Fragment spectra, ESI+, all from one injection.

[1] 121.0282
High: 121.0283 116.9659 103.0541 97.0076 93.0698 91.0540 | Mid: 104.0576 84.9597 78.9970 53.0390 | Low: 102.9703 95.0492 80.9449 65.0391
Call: Composition C7H5O2+; not identified further. Possibly formed in the source. tR 0.6 min.

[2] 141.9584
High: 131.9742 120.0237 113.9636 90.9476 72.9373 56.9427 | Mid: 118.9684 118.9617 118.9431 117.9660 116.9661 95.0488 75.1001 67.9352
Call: Reads as inorganic or metal-containing ion. Confidence 0.80. tR 0.6 min.

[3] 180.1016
High: 180.1015 [C10H14NO2+ (precursor)] 134.0963 [C9H12N+ (CH2O2 lost)] | Low: 174.9856 152.0703 144.1073 137.0600 135.0804 131.0491 103.0542 93.0701 91.0544 85.0283 84.0808 81.0336
Call: [M+H]+ of C10H13NO2; best candidate, uncertain: N-Methylphenylalanine, CNC(Cc1ccccc1)C(=O)O. Confidence 0.62. tR 0.5 min.
Ranked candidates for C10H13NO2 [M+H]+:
N-Methylphenylalanine, CNC(Cc1ccccc1)C(=O)O, p=0.62
other, p=0.38

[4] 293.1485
High: 293.1492 [C15H21N2O4+ (precursor)] 265.0594 87.0440 [C4H7O2+] 70.0654 [C4H8N+] | Mid: 247.0480 237.0278 234.0757 [C12H12NO4+ (C3H9N lost)] 219.0179 148.0390 [C8H6NO2+ (C7H15NO2 lost)] 146.0600 [C9H8NO+ (C6H13NO3 lost)] 130.0865 [C6H12NO2+ (C9H9NO2 lost)] 98.9752 84.0807 [C5H10N+] | Low: 112.0870
Call: C15H21N2O4+; most likely C15H21N2O4 as [M]+. No structure assigned. Confidence 0.83. tR 0.4 min.
Ranked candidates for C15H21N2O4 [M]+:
C[N+](C)(C)CCOC(=O)CC1(O)C(=O)Nc2ccccc21 (in silico), p=0.23
other, p=0.77

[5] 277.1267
High: 277.1265 [C11H18N4NaO3+ (precursor)] | Mid: 148.1120 [C10H14N+ (CH4N3NaO3 lost)] 84.0809 [C5H10N+ (C6H8N3NaO3 lost)] | Low: 260.0751 240.0028 84.9101
Call: Ion formula probably C11H18N4NaO3+. Confidence 0.51. tR 0.5 min.
Ranked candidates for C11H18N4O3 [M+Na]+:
Pimonidazole, O=[N+]([O-])c1nccn1CC(O)CN1CCCCC1, p=0.34
other, p=0.66

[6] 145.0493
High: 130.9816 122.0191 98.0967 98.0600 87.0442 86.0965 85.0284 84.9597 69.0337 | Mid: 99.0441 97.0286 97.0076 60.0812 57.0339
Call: Precursor loses CH2O2 to 99.0441, C2H4O2 to 85.0284. Small ions: 99.0441 C5H7O2+, 97.0286 C5H5O2+, 87.0442 C4H7O2+, 85.0284 C4H5O2+, 69.0337 C4H5O+, 57.0339 C3H5O+. tR 0.5 min.

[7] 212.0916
High: 212.0903 [C10H14NO4+ (precursor)] 126.0549 [C6H8NO2+ (C4H6O2 lost)] 87.0441 [C4H7O2+ (C6H7NO2 lost)] | Mid: 194.0798 193.9298 193.0971 188.9240 151.0862 70.0651 [C4H8N+ (C6H6O4 lost)] | Low: 194.0992 170.9134 167.0691 166.0846 84.0805 [C5H10N+ (C5H4O4 lost)]
Call: C10H14NO4+; most likely C10H13NO4 as [M+H]+. No structure assigned. A better scan would help confirm this. Confidence 0.81. tR 0.4 min.

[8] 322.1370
High: 322.1355 [C13H21N3NaO5+ (precursor)] 278.1109 [C11H17N3NaO4+ (C2H4O lost)] 195.0738 [C7H12N2NaO3+ (C6H9NO2 lost)] 181.0579 [C6H10N2NaO3+ (C7H11NO2 lost)] 130.0861 [C6H12NO2+ (C7H9N2NaO3 lost)] 84.0808 [C5H10N+] | Mid: 160.0761 [C10H10NO+ (C3H11N2NaO4 lost)] | Low: 200.1278 159.1640 98.0209 88.0761 70.0651
Call: C13H21N3NaO5+; most likely C13H21N3O5 as [M+Na]+. No structure assigned. Another ion of the same compound would help confirm this. Confidence 0.80. tR 0.4 min.

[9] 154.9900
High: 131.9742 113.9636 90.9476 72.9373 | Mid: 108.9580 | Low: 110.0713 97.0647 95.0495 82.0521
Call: Reads as inorganic or metal-containing ion. Confidence 0.80. tR 0.7 min.

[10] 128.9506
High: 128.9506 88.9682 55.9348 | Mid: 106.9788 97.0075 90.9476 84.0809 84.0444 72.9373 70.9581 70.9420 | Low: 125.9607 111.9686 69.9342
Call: Reads as inorganic or metal-containing ion. Confidence 0.80. tR 0.6 min.

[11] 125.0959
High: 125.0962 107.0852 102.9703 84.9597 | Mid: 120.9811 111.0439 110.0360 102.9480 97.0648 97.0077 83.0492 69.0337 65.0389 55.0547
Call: Ion formula probably C8H13O+. Much of the strong signal is not assigned to this ion. tR 0.8 min.

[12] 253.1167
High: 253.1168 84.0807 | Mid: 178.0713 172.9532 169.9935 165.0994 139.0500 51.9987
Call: Small ions: 139.0500 C6H7N2O2+, 84.0807 C5H10N+. tR 0.5 min.

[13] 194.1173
High: 194.1173 [C11H16NO2+ (precursor)] 135.0439 [C8H7O2+ (C3H9N lost)] | Mid: 188.9243 107.0489 [C7H7O+ (C4H9NO lost)] 58.0655 [C3H8N+ (C8H8O2 lost)] | Low: 170.9140 125.9385 121.0642 114.1001 52.9743
Call: Tentatively (4-carboxyphenyl)methyl-trimethylazanium, C[N+](C)(C)Cc1ccc(C(=O)O)cc1 or a related isomer (C11H16NO2, [M]+). Confidence 0.52. tR 0.6 min.
Ranked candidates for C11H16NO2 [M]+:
(4-carboxyphenyl)methyl-trimethylazanium, C[N+](C)(C)Cc1ccc(C(=O)O)cc1, p=0.34
(3-carboxyphenyl)methyl-trimethylazanium, C[N+](C)(C)Cc1cccc(C(=O)O)c1, p=0.06
other, p=0.60

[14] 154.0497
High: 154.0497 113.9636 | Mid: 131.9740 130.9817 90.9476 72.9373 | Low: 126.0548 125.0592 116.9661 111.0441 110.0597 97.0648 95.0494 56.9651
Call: Reads as inorganic or metal-containing ion. Confidence 0.80. tR 0.5 min.

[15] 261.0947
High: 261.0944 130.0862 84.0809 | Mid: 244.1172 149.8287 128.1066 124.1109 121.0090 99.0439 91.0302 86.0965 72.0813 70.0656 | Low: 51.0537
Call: Small ions: 130.0862 C6H12NO2+, 99.0439 C5H7O2+, 86.0965 C5H12N+, 84.0809 C5H10N+, 70.0656 C4H8N+. tR 0.4 min.

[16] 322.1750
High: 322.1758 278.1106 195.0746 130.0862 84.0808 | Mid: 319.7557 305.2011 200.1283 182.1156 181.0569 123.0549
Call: Small ions: 130.0862 C6H12NO2+, 123.0549 C6H7N2O+, 84.0808 C5H10N+. tR 0.5 min.

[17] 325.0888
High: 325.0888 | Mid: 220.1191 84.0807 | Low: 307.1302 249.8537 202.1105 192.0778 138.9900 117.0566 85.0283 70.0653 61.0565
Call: Small ions: 85.0283 C4H5O2+, 84.0807 C5H10N+, 70.0653 C4H8N+. tR 0.4 min.

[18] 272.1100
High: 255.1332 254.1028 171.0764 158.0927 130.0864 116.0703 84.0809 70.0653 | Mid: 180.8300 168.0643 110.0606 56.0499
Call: Small ions: 130.0864 C6H12NO2+, 116.0703 C5H10NO2+, 84.0809 C5H10N+, 70.0653 C4H8N+, 56.0499 C3H6N+. Ranked ion formulas (unconfirmed): C10H19NNaO6+ 0.12. tR 0.4 min.

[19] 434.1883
High: 434.1891 [C17H32N5O4S2+ (precursor)] 169.0968 [C8H13N2O2+] 72.0809 [C4H10N+] | Mid: 323.1575 [C12H27N4O2S2+ (C5H5NO2 lost)] 306.1324 201.0692 127.0861 [C6H11N2O+] 84.0809 [C5H10N+] 70.0653 [C4H8N+]
Call: Ion formula probably C17H32N5O4S2+. Confidence 0.64. tR 0.4 min.

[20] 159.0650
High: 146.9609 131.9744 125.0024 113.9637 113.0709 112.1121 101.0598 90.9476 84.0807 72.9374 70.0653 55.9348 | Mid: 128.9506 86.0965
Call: Small ions: 113.0709 C5H9N2O+, 101.0598 C5H9O2+. tR 0.4 min.

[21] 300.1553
High: 199.1071 [C9H15N2O3+ (C4H7NO2 lost)] 185.0920 [C8H13N2O3+ (C5H9NO2 lost)] 173.0922 [C7H13N2O3+ (C6H9NO2 lost)] 116.0705 [C5H10NO2+ (C8H12N2O3 lost)] 84.0808 [C5H10N+] 70.0653 [C4H8N+] | Mid: 282.1340 157.0968 [C7H13N2O2+ (C6H9NO3 lost)] 141.0659 [C6H9N2O2+ (C7H13NO3 lost)] 130.0861 [C6H12NO2+ (C7H10N2O3 lost)] 113.0708 [C5H9N2O+ (C8H13NO4 lost)] 84.0445 [C4H6NO+] | Low: 234.0995 198.9858
Call: C13H22N3O5+; most likely C13H21N3O5 as [M+H]+. No structure assigned. Likely class: Carboxylic acids and derivatives. Confidence 0.84. tR 0.4 min.
Ranked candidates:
Thr-Thr-Pro, CC(O)C(N)C(=O)NC(C(=O)N1CCCC1C(=O)O)C(C)O as [M+H-H2O]+, p=0.15
CC=C(N)C(=O)NC(C(=O)N1CCCC1C(=O)O)C(C)O as [M+H]+ (in silico), p=0.04
other, p=0.81

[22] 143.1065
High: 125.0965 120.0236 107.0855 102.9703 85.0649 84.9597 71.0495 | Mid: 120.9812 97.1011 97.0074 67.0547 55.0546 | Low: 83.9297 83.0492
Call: Composition C8H15O2+; not identified further. Much of the strong signal is not assigned to this ion. tR 0.8 min.

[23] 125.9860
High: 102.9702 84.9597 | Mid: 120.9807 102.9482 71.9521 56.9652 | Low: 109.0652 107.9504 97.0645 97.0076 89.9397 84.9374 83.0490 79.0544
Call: Reads as inorganic or metal-containing ion. Confidence 0.80. tR 0.6 min.

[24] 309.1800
High: 309.1800 [C16H25N2O4+ (precursor)] 130.0861 [C6H12NO2+ (C10H13NO2 lost)] 110.0599 [C6H8NO+ (C10H17NO3 lost)] 84.0808 [C5H10N+] | Mid: 200.1279 [C10H18NO3+ (C6H7NO lost)] 88.0757 [C4H10NO+] | Low: 182.1167 154.1227 [C9H16NO+ (C7H9NO3 lost)] 131.0897 102.0914 [C5H12NO+] 86.0963 85.0647 71.0494 [C4H7O+] 67.0544
Call: Ion formula probably C16H25N2O4+. Confidence 0.81. tR 0.5 min.

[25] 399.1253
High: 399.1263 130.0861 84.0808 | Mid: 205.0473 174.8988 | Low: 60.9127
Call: Small ions: 130.0861 C6H12NO2+, 84.0808 C5H10N+. tR 0.4 min.

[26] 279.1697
High: 279.1699 [C15H23N2O3+ (precursor)] 150.0582 133.0318 130.0861 [C6H12NO2+ (C9H11NO lost)] 84.0808 [C5H10N+ (C10H13NO3 lost)] | Mid: 233.1648 [C14H21N2O+ (CH2O2 lost)] 204.0440 124.0864 108.0446 [C6H6NO+ (C9H17NO2 lost)] 104.0526 84.0445 [C4H6NO+ (C11H17NO2 lost)] 80.0495 [C5H6N+ (C10H17NO3 lost)] 70.0654 [C4H8N+] 56.0500 [C3H6N+]
Call: C15H23N2O3+; most likely C15H23N2O3 as [M]+. No structure assigned. Likely class: Carboxylic acids and derivatives. Confidence 0.77. tR 0.5 min.
Ranked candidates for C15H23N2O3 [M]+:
CCCC(=O)NC(CCCC[n+]1ccccc1)C(=O)O (in silico), p=0.21
other, p=0.79

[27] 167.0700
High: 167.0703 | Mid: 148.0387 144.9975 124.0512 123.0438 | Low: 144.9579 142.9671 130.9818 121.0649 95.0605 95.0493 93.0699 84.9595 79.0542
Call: Precursor loses CH2O2 to 121.0649, C2H2O3 to 93.0699. Small ions: 123.0438 C7H7O2+, 121.0649 C8H9O+, 95.0605 C5H7N2+, 95.0493 C6H7O+, 93.0699 C7H9+, 79.0542 C6H7+. tR 0.4 min.

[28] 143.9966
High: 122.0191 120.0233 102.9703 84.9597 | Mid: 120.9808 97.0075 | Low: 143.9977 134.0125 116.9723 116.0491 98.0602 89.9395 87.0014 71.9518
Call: Reads as inorganic or metal-containing ion. A better scan would help confirm this. Confidence 0.78. tR 0.6 min.

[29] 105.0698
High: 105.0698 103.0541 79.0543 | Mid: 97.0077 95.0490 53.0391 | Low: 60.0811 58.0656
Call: Composition C8H9+; not identified further. tR 0.6 min.

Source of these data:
Species: Homo sapiens
MS platform: Q Exactive
Sample: extract: ethanol-water (9:1); treatment: sleep restriction/sleep loss; method: C18 reverse phase, positive mode, Q Exactive; material: stool; time: visit 1
Dataset: ONR Primary - Stool
Repository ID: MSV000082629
